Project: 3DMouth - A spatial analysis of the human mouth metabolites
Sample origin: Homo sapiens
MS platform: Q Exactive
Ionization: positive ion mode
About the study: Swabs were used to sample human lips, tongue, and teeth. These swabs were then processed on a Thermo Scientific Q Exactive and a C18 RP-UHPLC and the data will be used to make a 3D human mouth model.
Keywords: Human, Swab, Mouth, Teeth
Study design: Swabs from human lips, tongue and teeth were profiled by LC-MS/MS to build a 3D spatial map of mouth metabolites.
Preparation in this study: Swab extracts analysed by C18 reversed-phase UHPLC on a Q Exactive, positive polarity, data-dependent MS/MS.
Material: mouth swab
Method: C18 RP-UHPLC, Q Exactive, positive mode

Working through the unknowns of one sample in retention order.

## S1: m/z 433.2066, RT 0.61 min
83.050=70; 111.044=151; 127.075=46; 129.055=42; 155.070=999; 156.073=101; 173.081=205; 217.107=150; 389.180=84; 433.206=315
[M+H]+ of C20H32O10; best candidate, uncertain: 1,4,7,14,17,20-hexaoxacyclohexacosane-8,13,21,26-tetrone, O=C1CCCCC(=O)OCCOCCOC(=O)CCCCC(=O)OCCOCCO1. Class: Carboxylic acids and derivatives. Confidence 0.67.
Peak formulas, by exact mass: 83.050 C5H7O+ | 111.044 C6H7O2+ | 127.075 C7H11O2+ | 129.055 C6H9O3+ | 217.107 C10H17O5+ | 389.180 C18H29O9+ (C2H4O lost) | 433.206 C20H33O10+ precursor
Possible structures for C20H32O10 [M+H]+ (probability): 67% 1,4,7,14,17,20-hexaoxacyclohexacosane-8,13,21,26-tetrone, O=C1CCCCC(=O)OCCOCCOC(=O)CCCCC(=O)OCCOCCO1 | 33% something else

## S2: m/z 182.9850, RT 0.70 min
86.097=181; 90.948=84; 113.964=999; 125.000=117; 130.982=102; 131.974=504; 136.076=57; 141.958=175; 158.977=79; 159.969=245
Likely inorganic or metal-containing ion. Confidence 0.80.

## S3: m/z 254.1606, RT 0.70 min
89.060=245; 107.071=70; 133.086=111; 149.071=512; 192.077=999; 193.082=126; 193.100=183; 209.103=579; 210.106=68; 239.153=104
Losses from the precursor: C2H7N to 209.103. Low-mass fragments fit 89.060 C4H9O2+. Formula: undetermined. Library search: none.

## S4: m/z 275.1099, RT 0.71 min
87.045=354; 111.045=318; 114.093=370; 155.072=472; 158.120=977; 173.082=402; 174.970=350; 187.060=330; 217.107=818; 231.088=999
Ion formula probably C12H19O7+. Possibly formed in the source. Confidence 0.74.
Peak formulas, by exact mass: 87.045 C4H7O2+ | 111.045 C6H7O2+ | 187.060 C8H11O5+ (C4H8O2 lost) | 217.107 C10H17O5+ (C2H2O2 lost) | 231.088 C10H15O6+ (C2H4O lost)

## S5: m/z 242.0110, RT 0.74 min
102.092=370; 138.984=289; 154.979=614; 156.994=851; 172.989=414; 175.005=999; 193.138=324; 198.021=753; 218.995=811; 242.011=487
Likely iron adduct ion: FeC8H12NO4+. Confidence 0.91.

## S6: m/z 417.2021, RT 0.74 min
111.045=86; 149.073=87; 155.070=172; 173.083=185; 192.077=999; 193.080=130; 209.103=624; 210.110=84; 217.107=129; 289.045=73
Ion formula probably C18H25N8O4+. Another ion of the same compound would help confirm this. Confidence 0.57.
Peak formulas, by exact mass: 111.045 C6H7O2+ | 149.073 C8H9N2O+ | 192.077 C9H10N3O2+ | 209.103 C9H13N4O2+ | 210.110 C7H12N7O+ | 289.045 C9H5N8O4+

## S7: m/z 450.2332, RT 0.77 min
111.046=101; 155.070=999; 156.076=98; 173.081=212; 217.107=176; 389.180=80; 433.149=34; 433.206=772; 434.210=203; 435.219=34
[M+NH4]+ of C20H32O10, probably 1,4,7,14,17,20-hexaoxacyclohexacosane-8,13,21,26-tetrone, O=C1CCCCC(=O)OCCOCCOC(=O)CCCCC(=O)OCCOCCO1. Class: Carboxylic acids and derivatives. Confidence 0.74.
Peak formulas, by exact mass: 111.046 C6H7O2+ | 217.107 C10H17O5+ | 389.180 C18H29O9+ (C2H7NO lost) | 433.206 C20H33O10+ (NH3 lost)
Possible structures for C20H32O10 [M+NH4]+ (probability): 74% 1,4,7,14,17,20-hexaoxacyclohexacosane-8,13,21,26-tetrone, O=C1CCCCC(=O)OCCOCCOC(=O)CCCCC(=O)OCCOCCO1 | 26% something else

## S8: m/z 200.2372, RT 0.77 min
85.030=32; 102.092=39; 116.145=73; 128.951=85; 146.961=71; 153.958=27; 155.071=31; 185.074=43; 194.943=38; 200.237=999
Ion formula C13H30N+; adduct and structure open.

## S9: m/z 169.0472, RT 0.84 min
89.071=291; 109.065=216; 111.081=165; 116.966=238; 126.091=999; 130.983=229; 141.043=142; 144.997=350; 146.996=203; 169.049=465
Ion formula probably C6H10NaO4+. This scan alone may not settle the call. Some main peaks are unassigned, so the spectrum may be mixed.

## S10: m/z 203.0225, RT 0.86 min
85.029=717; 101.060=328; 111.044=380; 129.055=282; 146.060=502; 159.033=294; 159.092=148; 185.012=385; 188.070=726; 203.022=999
Losses from the precursor: H2O to 185.012, CO2 to 159.033. Formula: undetermined. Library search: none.

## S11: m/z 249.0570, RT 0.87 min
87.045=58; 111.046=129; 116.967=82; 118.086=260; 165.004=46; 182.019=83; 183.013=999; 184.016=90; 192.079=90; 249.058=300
Low-mass fragments fit 87.045 C4H7O2+. Formula: undetermined. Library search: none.

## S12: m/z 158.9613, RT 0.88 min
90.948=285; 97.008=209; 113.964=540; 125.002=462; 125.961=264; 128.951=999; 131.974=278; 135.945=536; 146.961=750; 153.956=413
Likely inorganic or metal-containing ion. Confidence 0.80.

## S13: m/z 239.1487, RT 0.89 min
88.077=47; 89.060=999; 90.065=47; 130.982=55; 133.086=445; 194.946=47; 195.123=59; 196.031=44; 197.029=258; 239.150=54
Tentatively pentaethylene glycol, OCCOCCOCCOCCOCCO or a related isomer (C10H22O6, [M+H]+). Class: Organooxygen compounds. Confidence 0.58.
Peak formulas, by exact mass: 89.060 C4H9O2+ | 195.123 C8H19O5+ (C2H4O lost) | 239.150 C10H23O6+ precursor
Possible structures for C10H22O6 [M+H]+ (probability): 43% pentaethylene glycol, OCCOCCOCCOCCOCCO | 57% something else

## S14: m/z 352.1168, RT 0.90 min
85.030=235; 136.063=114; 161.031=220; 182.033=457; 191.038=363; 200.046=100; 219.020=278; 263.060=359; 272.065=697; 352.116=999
Low-mass fragments fit 85.030 C4H5O2+. Tentative formulas, best first: C12H22N3O7S+ (score 0.10, explains 96%). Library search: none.

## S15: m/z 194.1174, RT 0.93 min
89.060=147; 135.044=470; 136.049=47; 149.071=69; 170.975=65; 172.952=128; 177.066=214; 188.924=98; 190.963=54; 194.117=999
Ion formula C11H16NO2+; adduct and structure open.
